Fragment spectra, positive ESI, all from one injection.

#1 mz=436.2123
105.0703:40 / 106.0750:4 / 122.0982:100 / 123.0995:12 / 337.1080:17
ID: By mass alone: 122.0982 C8H12N+, 105.0703 C8H9+. Elutes at 50 s.

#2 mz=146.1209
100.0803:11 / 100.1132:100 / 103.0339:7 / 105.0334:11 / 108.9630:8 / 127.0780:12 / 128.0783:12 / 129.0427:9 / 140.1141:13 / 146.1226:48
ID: Losses from the precursor: C2H6O to 100.0803. Elutes at 56 s.

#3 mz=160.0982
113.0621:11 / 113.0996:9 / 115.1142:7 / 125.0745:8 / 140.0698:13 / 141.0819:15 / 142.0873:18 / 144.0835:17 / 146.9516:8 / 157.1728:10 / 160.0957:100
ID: Ion formula probably C7H14NO3+. A better scan would help confirm this. Elutes at 102 s.

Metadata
Organism: Homo sapiens
Instrument: maXis
Method: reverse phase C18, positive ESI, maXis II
Treatment: decomposition of donor body outdoors
Material: skin swab
Extract: 80% methanol
Clinical group: deceased
Data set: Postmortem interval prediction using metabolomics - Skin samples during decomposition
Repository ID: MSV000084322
